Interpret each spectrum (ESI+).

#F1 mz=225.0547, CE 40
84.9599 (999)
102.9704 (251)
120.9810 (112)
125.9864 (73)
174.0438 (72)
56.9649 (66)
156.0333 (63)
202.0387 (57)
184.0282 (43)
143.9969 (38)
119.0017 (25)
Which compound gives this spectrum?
Probably not a sample metabolite as such: calcium adduct ion, CaC8H13N2O3+.

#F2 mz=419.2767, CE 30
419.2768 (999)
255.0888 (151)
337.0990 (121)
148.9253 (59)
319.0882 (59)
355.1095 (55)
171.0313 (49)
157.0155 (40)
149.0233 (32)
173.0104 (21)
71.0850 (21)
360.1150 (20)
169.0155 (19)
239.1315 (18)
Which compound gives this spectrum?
Fragments with one fitting formula: 149.0233 C8H5O3+. Formula: undetermined. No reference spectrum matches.

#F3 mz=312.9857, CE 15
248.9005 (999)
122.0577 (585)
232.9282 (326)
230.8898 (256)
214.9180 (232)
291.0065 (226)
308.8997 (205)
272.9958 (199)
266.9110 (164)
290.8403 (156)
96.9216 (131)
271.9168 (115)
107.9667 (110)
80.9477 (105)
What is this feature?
Reads as inorganic or metal-containing ion.

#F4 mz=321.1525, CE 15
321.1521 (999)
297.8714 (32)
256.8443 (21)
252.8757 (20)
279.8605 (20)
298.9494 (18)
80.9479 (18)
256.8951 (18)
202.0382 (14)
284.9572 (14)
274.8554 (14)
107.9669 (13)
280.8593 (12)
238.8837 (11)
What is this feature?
The ion is C12H26NaO8+. A better scan would help confirm this.

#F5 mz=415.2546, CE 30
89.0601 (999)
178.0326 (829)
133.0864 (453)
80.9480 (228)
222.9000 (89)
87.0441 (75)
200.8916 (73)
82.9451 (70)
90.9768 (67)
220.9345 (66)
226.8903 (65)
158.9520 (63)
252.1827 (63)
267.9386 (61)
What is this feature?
[M+H]+ of C18H38O10; a weak lead is Nonaethylene glycol, OCCOCCOCCOCCOCCOCCOCCOCCOCCO or something close to it. Another ion of the same compound would help confirm this.

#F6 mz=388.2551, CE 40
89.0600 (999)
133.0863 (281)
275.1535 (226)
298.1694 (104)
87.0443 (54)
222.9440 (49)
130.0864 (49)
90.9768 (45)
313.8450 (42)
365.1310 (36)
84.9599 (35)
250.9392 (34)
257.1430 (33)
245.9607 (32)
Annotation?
Tentative composition C16H38NO9+. Another ion of the same compound would help confirm this.

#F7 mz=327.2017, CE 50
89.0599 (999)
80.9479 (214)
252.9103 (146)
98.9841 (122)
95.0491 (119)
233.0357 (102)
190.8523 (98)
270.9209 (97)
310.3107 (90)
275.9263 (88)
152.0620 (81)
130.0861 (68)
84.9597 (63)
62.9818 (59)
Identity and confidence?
Tentatively heptaethylene glycol, OCCOCCOCCOCCOCCOCCOCCO (C14H30O8, [M+H]+).
Structure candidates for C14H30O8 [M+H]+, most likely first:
heptaethylene glycol, OCCOCCOCCOCCOCCOCCOCCO (0.62)
not listed (0.38)

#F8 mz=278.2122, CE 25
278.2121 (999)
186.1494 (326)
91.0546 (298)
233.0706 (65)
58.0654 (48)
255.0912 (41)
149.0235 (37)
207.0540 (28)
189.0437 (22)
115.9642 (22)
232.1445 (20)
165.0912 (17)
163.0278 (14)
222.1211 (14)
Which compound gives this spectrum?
Ranked ion formulas (unconfirmed): C17H28NO2+ (score 0.52, explains 39%). Top candidate: [M+H]+ of C17H27NO2. If C17H28NO2+: peaks explained: 186.1494 C10H20NO2+, 91.0546 C7H7+, 58.0654 C3H8N+. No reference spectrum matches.

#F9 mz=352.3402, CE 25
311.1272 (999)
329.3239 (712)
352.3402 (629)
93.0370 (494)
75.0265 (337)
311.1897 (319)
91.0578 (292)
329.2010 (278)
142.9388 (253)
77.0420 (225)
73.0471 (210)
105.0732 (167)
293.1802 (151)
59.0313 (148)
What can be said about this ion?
Formula: undetermined. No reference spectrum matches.

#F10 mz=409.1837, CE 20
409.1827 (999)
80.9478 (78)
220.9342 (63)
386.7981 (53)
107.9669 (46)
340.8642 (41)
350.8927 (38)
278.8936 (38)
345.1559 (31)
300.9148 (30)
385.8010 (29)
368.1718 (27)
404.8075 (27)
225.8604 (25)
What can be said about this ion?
The ion is C16H34KO9+. Another ion of the same compound would help confirm this.

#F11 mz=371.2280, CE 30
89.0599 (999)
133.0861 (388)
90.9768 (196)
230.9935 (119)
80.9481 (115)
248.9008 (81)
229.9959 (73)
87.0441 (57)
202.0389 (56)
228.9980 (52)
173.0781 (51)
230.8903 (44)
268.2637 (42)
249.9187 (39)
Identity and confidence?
Tentatively Octaethylene glycol, OCCOCCOCCOCCOCCOCCOCCOCCO (C16H34O9, [M+H]+). A better scan would help confirm this.
Structure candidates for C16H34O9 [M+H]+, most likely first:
Octaethylene glycol, OCCOCCOCCOCCOCCOCCOCCOCCO (0.64)
not listed (0.36)

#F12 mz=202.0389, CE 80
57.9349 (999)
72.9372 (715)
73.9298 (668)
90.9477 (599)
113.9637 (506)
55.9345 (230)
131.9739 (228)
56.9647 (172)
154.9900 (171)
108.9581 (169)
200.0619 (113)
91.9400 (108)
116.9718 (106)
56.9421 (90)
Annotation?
Reads as inorganic or metal-containing ion.

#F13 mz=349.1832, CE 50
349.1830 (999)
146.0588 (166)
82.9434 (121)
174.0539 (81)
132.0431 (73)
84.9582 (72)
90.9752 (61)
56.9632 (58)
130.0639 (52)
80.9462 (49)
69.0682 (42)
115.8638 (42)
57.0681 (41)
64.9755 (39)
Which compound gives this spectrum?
The ion is C14H30NaO8+. Another ion of the same compound would help confirm this.

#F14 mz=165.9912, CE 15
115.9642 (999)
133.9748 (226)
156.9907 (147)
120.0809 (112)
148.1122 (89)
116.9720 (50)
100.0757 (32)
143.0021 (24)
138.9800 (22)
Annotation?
Reads as inorganic or metal-containing ion.

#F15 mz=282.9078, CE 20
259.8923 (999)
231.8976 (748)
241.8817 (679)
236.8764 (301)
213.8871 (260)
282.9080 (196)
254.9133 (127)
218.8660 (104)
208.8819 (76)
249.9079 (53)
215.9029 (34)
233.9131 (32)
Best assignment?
Reads as inorganic or metal-containing ion.

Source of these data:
Organism listed for the study: Homo sapiens
Title: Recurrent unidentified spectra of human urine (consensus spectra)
